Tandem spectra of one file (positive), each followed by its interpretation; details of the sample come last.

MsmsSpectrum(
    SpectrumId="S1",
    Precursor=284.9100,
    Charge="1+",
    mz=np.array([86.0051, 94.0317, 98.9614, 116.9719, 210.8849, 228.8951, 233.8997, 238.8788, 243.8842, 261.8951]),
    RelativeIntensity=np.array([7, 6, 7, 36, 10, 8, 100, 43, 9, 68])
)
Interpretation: Likely inorganic or metal-containing ion. (p = 0.80). Observed at 6.5 min.

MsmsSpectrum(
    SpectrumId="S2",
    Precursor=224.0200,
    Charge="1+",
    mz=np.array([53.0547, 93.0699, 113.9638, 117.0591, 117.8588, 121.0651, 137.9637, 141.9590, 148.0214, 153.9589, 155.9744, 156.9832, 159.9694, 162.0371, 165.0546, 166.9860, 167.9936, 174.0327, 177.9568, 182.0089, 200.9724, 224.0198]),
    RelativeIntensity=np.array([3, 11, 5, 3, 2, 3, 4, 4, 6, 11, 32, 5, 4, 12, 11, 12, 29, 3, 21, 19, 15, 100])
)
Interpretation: Likely inorganic or metal-containing ion. (p = 0.80). Observed at 4.8 min.

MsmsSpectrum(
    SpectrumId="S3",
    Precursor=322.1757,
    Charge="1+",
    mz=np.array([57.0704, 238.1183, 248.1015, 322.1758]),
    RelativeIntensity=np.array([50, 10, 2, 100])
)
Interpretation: Ion C16H24N3O4+, likely [M+H]+ of C16H23N3O4; structure open. (p = 0.79). Observed at 5.6 min.

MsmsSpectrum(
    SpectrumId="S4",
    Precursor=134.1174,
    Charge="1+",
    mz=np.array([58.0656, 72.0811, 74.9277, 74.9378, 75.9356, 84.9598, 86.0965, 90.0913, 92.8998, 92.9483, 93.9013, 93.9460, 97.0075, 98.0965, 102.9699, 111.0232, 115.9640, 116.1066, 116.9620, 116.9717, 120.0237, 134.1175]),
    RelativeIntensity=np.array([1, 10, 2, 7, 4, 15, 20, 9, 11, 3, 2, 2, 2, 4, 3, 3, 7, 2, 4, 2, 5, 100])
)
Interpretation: Losses from the precursor: 2 H2O to 98.0965. Composition C6H16NO2+; not identified further. Observed at 0.3 min.

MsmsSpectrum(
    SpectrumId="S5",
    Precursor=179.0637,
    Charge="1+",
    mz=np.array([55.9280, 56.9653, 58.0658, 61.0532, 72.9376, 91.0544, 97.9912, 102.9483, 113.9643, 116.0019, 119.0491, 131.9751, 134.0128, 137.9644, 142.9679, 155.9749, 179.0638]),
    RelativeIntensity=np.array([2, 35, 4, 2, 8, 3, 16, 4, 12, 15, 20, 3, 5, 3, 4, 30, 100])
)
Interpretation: No confident formula. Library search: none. Observed at 2.6 min.

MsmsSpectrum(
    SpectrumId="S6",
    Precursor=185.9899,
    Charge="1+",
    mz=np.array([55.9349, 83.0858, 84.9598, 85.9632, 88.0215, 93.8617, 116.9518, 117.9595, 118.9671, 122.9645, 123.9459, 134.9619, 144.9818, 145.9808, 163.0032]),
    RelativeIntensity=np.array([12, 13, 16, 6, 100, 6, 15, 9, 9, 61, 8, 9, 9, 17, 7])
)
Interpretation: Likely inorganic or metal-containing ion. (p = 0.80). Observed at 4.9 min.

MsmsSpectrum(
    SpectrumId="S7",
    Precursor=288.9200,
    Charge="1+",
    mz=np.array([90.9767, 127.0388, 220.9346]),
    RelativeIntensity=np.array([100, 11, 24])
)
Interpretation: Likely inorganic or metal-containing ion. (p = 0.80). Observed at 0.2 min.

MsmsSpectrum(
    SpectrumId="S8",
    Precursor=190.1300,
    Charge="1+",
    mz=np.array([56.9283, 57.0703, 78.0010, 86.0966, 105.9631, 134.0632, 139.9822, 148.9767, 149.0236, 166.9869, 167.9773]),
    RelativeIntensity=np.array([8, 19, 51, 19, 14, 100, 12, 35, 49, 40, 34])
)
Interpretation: No confident formula. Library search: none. Observed at 4.0 min.

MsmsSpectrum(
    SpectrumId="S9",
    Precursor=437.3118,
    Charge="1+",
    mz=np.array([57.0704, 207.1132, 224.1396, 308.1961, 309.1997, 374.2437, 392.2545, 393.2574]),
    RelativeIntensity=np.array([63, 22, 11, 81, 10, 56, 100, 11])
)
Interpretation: Losses from the precursor: C2H7N to 392.2545. Ranked ion formulas (unconfirmed): C23H41N4O4+, score 0.58. If right, neutral C23H40N4O4, [M+H]+. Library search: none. Observed at 5.9 min.

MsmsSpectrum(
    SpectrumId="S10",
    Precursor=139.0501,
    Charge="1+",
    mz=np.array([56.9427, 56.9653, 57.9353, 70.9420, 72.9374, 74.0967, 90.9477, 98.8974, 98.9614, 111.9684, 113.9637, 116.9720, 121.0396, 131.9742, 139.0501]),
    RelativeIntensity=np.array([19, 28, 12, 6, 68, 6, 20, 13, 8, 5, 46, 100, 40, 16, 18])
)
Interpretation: Losses from the precursor: H2O to 121.0396. Composition C6H7N2O2+; not identified further. Much of the strong signal is not assigned to this ion. Observed at 0.3 min.

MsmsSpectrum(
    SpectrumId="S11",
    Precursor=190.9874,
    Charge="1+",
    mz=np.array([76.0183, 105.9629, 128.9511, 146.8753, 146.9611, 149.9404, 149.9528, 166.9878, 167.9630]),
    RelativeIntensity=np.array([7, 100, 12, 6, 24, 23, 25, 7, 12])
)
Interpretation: Likely inorganic or metal-containing ion. (p = 0.80). Observed at 0.4 min.

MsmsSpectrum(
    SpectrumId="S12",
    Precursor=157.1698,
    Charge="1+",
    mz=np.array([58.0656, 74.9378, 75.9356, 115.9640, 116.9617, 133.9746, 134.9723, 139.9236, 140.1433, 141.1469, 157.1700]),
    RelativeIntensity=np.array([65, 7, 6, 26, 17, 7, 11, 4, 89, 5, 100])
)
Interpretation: Losses from the precursor: NH3 to 140.1433. Composition C9H21N2+; not identified further. This scan alone may not settle the call. (p = 0.98). Observed at 0.2 min.
Ranked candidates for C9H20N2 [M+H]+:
- 4-Amino-2,2,6,6-tetramethylpyridine, CC1(C)CC(N)CC(C)(C)N1 47%
- none of these 53%

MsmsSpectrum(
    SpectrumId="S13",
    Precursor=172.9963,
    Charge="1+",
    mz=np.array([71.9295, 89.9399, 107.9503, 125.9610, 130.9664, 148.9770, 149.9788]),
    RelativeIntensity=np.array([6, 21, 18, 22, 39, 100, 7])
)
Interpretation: Likely inorganic or metal-containing ion. (p = 0.80). Observed at 5.8 min.

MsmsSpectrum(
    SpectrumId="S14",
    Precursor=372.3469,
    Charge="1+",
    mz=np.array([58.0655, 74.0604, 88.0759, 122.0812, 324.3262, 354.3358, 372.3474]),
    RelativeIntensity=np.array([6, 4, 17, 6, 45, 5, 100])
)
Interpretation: Losses from the precursor: H2O to 354.3358. [M+H]+ of C22H45NO3; a weak lead is N,N-bis(2-hydroxyethyl)octadec-9-en-1-amine oxide, CCCCCCCCC=CCCCCCCCC[N+]([O-])(CCO)CCO or something close to it. (p = 0.62). Observed at 6.5 min.
Ranked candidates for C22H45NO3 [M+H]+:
- N,N-bis(2-hydroxyethyl)octadec-9-en-1-amine oxide, CCCCCCCCC=CCCCCCCCC[N+]([O-])(CCO)CCO 62%
- none of these 38%

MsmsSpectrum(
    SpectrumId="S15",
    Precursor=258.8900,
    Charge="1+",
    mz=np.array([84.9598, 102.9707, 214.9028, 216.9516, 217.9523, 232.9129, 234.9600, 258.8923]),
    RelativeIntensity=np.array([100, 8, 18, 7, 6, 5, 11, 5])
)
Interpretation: Likely inorganic or metal-containing ion. (p = 0.65). Observed at 0.2 min.

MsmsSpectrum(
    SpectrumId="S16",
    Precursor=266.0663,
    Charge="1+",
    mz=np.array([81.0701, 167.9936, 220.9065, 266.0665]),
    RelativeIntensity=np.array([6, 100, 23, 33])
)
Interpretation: Likely 2-(1,3-benzothiazol-2-ylsulfanyl)cyclohexan-1-ol, OC1CCCCC1Sc1nc2ccccc2s1 (C13H15NOS2, [M+H]+). (p = 0.70). Observed at 5.4 min.
Ranked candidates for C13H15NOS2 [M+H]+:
- 2-(1,3-benzothiazol-2-ylsulfanyl)cyclohexan-1-ol, OC1CCCCC1Sc1nc2ccccc2s1 70%
- none of these 30%

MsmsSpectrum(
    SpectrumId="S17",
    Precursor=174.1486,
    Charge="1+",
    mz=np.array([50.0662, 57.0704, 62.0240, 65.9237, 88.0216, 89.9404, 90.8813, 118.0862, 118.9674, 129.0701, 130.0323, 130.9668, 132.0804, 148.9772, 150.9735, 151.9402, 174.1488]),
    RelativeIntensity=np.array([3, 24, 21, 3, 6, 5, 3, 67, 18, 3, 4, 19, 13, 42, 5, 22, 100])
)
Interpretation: Losses from the precursor: C4H8 to 118.0862. Ion C9H20NO2+, likely [M+H]+ of C9H19NO2; structure open. Observed at 4.9 min.

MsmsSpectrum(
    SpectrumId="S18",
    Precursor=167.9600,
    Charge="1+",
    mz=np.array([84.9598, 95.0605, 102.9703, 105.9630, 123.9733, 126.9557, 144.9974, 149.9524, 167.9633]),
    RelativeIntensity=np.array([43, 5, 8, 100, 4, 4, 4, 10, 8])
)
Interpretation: Likely inorganic or metal-containing ion. (p = 0.80). Observed at 0.2 min.

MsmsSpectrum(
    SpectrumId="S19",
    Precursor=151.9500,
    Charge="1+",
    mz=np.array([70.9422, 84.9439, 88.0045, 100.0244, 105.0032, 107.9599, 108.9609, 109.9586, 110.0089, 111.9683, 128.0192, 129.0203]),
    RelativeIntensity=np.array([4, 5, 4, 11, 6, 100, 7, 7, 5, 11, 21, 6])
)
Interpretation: Likely inorganic or metal-containing ion. This scan alone may not settle the call. (p = 0.78). Observed at 0.2 min.

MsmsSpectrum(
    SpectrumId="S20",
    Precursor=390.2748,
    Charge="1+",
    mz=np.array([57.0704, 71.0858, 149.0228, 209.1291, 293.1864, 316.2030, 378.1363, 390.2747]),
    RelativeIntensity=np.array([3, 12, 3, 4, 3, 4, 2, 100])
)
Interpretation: Best ion formula, uncertain: C22H36N3O3+. (p = 0.78). Observed at 5.6 min.

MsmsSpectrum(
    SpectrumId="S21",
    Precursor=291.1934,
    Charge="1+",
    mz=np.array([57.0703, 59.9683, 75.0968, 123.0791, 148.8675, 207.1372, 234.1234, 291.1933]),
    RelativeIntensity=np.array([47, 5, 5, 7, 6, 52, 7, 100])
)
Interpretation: Best ion formula, uncertain: C16H28NaO3+. Another ion of the same compound would help confirm this. (p = 0.64). Observed at 6.2 min.

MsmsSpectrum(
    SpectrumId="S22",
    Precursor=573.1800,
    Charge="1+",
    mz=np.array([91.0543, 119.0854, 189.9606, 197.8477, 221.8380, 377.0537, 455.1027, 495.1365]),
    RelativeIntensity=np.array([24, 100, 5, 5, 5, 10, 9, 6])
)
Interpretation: Ranked ion formulas (unconfirmed): C23H34NaO15+, score 0.14. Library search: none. Observed at 5.8 min.

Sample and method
Mass spectrometer: Q Exactive
Run details: run type: blank
Study: ONR Primary - Rat - fecal
